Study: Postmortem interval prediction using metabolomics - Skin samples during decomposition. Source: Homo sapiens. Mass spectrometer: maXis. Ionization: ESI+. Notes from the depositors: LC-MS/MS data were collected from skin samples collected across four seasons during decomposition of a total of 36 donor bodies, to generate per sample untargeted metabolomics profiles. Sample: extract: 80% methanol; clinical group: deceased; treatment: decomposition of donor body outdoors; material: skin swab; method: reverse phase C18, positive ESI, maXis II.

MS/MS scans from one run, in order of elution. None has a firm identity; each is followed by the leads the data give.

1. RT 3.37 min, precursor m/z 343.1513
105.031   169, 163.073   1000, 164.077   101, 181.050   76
Ion formula C20H23O5+; adduct and structure open. A better scan would help confirm this. Some main peaks are unassigned, so the spectrum may be mixed.

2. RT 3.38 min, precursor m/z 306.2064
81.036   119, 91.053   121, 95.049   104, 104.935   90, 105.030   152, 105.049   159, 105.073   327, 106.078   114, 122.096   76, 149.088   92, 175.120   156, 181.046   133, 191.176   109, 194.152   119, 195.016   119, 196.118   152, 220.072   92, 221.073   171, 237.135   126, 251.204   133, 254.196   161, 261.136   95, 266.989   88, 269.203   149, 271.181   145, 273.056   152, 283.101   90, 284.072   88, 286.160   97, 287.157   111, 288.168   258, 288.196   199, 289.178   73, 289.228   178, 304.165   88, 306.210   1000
Ion formula probably C18H28NO3+. A better scan would help confirm this.

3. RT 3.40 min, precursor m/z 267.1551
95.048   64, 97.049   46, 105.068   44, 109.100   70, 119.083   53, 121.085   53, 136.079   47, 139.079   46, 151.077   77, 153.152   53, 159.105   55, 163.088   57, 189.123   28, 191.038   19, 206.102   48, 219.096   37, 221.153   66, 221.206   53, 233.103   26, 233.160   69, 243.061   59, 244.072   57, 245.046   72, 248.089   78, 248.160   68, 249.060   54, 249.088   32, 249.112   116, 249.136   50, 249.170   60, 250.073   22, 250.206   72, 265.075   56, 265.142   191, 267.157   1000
Ion formula probably C15H23O4+. A better scan would help confirm this.

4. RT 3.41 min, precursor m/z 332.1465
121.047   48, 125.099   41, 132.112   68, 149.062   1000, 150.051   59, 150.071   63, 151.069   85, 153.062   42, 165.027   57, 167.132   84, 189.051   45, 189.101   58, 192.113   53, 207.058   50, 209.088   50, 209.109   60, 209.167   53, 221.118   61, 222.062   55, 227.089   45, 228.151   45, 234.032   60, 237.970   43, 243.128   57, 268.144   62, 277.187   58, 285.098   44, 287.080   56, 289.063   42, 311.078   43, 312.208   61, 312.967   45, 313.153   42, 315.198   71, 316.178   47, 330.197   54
Ion formula C18H22NO5+; adduct and structure open. A better scan would help confirm this. Some main peaks are unassigned, so the spectrum may be mixed.

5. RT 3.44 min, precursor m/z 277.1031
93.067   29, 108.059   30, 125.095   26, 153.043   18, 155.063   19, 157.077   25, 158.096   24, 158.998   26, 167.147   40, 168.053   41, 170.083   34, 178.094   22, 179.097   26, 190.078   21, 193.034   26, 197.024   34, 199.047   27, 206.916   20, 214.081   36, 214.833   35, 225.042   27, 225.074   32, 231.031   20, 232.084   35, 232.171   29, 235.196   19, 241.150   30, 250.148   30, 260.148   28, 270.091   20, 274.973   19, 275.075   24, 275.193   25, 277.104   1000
Ion formula C13H18NaO5+; adduct and structure open. Another ion of the same compound would help confirm this.

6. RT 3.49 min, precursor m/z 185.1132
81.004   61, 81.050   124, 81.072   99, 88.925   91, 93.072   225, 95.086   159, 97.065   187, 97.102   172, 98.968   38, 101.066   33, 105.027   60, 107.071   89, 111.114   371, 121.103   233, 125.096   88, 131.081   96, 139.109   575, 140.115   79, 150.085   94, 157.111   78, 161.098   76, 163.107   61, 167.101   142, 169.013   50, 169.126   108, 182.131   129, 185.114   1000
Precursor loses CH2O2 to 139.109, 3 H2O to 131.081, C2H2O3 to 111.114. Low-mass fragments fit 97.102 C7H13+, 95.086 C7H11+, 93.072 C7H9+, 81.072 C6H9+.

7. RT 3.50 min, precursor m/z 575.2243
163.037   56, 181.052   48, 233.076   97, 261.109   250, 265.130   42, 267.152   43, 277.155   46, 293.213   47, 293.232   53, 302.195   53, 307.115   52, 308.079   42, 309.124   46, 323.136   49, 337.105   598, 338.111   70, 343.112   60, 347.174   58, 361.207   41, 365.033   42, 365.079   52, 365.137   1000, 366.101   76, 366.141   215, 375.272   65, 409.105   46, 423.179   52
Likely formula C31H36O9 ([M+Na]+, ion C31H36NaO9+). A better scan would help confirm this.
Annotated peaks: 375.272 C27H35O+ (loss of C4HNaO8); 343.112 C17H20NaO6+; 323.136 C13H23O9+; 309.124 C21H18NaO+; 293.213 C18H29O3+; 277.155 C18H22NaO+; 265.130 C11H21O7+; 261.109 C13H18NaO4+; 163.037 C7H8NaO3+

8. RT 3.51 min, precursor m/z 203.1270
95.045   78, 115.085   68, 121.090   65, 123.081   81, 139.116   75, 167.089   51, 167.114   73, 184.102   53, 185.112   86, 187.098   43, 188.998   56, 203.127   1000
Ion formula probably C10H19O4+. A better scan would help confirm this.

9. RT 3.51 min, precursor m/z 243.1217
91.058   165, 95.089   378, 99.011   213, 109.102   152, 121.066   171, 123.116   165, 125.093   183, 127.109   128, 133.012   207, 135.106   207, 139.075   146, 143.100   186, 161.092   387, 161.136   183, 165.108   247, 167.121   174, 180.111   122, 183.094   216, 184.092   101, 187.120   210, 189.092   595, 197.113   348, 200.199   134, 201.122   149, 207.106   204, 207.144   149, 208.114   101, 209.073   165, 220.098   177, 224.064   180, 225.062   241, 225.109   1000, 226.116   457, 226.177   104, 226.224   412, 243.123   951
Ion formula probably C12H19O5+. A better scan would help confirm this. Some main peaks are unassigned, so the spectrum may be mixed.

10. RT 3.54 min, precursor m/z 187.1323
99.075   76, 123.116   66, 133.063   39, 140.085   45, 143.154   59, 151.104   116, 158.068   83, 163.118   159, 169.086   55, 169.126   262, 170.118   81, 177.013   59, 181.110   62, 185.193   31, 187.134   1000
Ion formula probably C10H19O3+.

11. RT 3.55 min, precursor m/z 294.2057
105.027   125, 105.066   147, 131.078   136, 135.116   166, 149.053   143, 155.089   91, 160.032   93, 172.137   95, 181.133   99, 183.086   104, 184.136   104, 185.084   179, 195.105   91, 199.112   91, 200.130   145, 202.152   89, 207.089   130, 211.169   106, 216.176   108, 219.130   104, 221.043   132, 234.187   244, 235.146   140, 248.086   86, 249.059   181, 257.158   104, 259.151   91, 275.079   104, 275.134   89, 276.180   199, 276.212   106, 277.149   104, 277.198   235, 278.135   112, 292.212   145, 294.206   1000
Ion formula probably C17H28NO3+.

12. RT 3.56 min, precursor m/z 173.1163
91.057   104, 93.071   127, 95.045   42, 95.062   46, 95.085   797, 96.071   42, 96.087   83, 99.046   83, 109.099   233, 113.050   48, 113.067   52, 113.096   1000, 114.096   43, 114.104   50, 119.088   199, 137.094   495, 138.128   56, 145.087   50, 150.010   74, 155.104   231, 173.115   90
Likely formula C9H16O3 ([M+H]+, ion C9H17O3+). A better scan would help confirm this.
Annotated peaks: 145.087 C7H13O3+ (loss of C2H4); 113.096 C7H13O+ (loss of C2H4O2); 109.099 C8H13+ (loss of CH2O2 + H2O); 95.085 C7H11+ (loss of C2H6O3); 93.071 C7H9+ (loss of C2H8O3)

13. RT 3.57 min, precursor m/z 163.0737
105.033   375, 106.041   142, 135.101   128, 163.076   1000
Ion formula C10H11O2+; adduct and structure open. A better scan would help confirm this.
Annotated peaks: 163.076 C10H11O2+ precursor; 105.033 C7H5O+ (loss of C3H6O)
Structure candidates for C10H10O2 [M+H]+, most likely first: Benzoylacetone, CC(=O)CC(=O)c1ccccc1, p=0.33; Allyl benzoate, C=CCOC(=O)c1ccccc1, p=0.14; other, p=0.53

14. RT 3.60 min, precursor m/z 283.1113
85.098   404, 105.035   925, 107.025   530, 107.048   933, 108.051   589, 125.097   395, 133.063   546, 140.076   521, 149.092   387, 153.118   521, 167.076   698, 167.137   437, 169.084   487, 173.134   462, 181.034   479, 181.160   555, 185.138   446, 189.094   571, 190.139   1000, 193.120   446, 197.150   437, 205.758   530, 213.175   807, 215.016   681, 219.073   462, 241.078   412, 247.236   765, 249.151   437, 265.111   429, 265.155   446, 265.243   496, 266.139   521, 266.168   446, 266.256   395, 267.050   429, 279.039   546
Ion formula probably C12H20NaO6+. Another ion of the same compound would help confirm this. Some main peaks are unassigned, so the spectrum may be mixed.

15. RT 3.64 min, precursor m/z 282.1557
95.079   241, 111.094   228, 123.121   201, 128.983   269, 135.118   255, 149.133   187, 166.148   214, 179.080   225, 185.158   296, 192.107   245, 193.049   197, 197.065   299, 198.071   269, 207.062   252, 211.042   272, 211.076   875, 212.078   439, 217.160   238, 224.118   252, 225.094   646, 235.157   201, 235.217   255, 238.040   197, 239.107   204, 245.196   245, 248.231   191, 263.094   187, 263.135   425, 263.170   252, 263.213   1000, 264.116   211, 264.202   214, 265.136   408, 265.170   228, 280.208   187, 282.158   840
Low-mass fragments fit 135.118 C10H15+.
